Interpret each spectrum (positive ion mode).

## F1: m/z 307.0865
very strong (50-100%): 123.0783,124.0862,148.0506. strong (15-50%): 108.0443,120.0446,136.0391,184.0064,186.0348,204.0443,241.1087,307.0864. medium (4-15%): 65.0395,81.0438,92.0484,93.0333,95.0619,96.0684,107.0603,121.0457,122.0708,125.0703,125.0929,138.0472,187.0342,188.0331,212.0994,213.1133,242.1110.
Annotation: Likely Cc1cc(C)nc(NS(=O)(=O)c2ccc(NC=O)cc2)n1 (C13H14N4O3S, [M+H]+). RT 2.5 min.
Peak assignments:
- 65.0395 = C5H5+
- 81.0438 = C4H5N2+
- 92.0484 = C6H6N+
- 93.0333 = C6H5O+
- 107.0603 = C6H7N2+
- 108.0443 = C6H6NO+ loss of C7H9N3O2S
- 120.0446 = C7H6NO+ loss of C6H9N3O2S
- 122.0708 = C6H8N3+ loss of C7H7NO3S
- 124.0862 = C6H10N3+ loss of C7H5NO3S
- 125.0703 = C6H9N2O+ loss of C7H6N2O2S
- 136.0391 = C7H6NO2+ loss of C6H9N3OS
- 148.0506 = C7H6N3O+ loss of C6H9NO2S
- 184.0064 = C7H6NO3S+ loss of C6H9N3
- 186.0348 = C8H10O3S+•
- 188.0331 = C10H6NO3+ loss of C3H9N3S
- 204.0443 = C6H10N3O3S+ loss of C7H5N
- 213.1133 = C12H13N4+ loss of CH2O3S
- 241.1087 = C13H13N4O+ loss of H2O2S
- 307.0864 = C13H15N4O3S+ (precursor)
Chance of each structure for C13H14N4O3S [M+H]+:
- 0.71 Cc1cc(C)nc(NS(=O)(=O)c2ccc(NC=O)cc2)n1
- 0.29 something else

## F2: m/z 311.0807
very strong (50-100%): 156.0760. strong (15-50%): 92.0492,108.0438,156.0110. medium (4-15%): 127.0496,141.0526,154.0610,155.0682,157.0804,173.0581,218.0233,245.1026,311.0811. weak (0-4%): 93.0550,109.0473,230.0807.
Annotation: Likely Sulfadimethoxine, COc1cc(NS(=O)(=O)c2ccc(N)cc2)nc(OC)n1 (C12H14N4O4S, [M+H]+). RT 3.4 min.
Peak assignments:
- 92.0492 = C6H6N+
- 108.0438 = C6H6NO+
- 127.0496 = C5H7N2O2+ loss of C7H8N2O2S
- 154.0610 = C6H8N3O2+ loss of C6H7NO2S
- 156.0110 = C6H6NO2S+ loss of C6H9N3O2
- 156.0760 = C6H10N3O2+ loss of C6H5NO2S
- 218.0233 = C6H8N3O4S+ loss of C6H7N
- 245.1026 = C12H13N4O2+ loss of H2O2S
- 311.0811 = C12H15N4O4S+ (precursor)
Chance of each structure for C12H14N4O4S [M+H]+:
- 0.79 Sulfadimethoxine, COc1cc(NS(=O)(=O)c2ccc(N)cc2)nc(OC)n1
- 0.09 sulphamoprine, COc1cc(OC)nc(NS(=O)(=O)c2ccc(N)cc2)n1
- 0.05 Sulfadoxine, COc1ncnc(NS(=O)(=O)c2ccc(N)cc2)c1OC
- 0.07 something else

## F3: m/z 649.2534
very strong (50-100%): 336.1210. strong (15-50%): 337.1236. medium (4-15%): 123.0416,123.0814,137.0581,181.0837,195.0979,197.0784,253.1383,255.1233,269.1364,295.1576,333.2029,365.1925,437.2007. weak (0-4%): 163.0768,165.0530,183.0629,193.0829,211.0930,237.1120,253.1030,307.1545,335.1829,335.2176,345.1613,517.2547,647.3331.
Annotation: Likely Coumarin 314, CCOC(=O)c1cc2cc3c4c(c2oc1=O)CCCN4CCC3 (C18H19NO4, [2M+Na]+). Another ion of the same compound would help confirm this. RT 4.5 min.
Peak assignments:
- 253.1383 = C9H21N2O6+

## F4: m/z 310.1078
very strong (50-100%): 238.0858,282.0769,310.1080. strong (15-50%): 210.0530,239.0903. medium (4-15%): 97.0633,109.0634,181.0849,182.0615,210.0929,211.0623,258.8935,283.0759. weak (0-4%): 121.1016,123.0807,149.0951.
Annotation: Tentative composition C18H16NO4+. RT 2.6 min.
Peak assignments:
- 97.0633 = C6H9O+
- 109.0634 = C7H9O+
- 210.0530 = C13H8NO2+ loss of C5H8O2
- 238.0858 = C15H12NO2+ loss of C3H4O2
- 282.0769 = C16H12NO4+ loss of C2H4
- 310.1080 = C18H16NO4+ (precursor)

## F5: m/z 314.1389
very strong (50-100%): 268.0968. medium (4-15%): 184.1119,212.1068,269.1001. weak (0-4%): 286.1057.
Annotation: Likely Coumarin 314, CCOC(=O)c1cc2cc3c4c(c2oc1=O)CCCN4CCC3 (C18H19NO4, [M+H]+). Likely class: Coumarins and derivatives. RT 4.5 min.
Peak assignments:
- 184.1119 = C13H14N+ loss of C5H6O4
- 212.1068 = C14H14NO+ loss of C4H6O3
- 268.0968 = C16H14NO3+ loss of C2H6O
Chance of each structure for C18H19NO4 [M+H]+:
- 0.89 Coumarin 314, CCOC(=O)c1cc2cc3c4c(c2oc1=O)CCCN4CCC3
- 0.11 something else

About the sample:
Acquired on: impact HD
Preparation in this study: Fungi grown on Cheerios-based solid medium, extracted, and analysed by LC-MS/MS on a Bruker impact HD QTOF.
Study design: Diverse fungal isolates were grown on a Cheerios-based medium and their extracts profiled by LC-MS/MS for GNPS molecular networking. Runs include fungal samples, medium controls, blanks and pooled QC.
Run type: pooled QC
Title: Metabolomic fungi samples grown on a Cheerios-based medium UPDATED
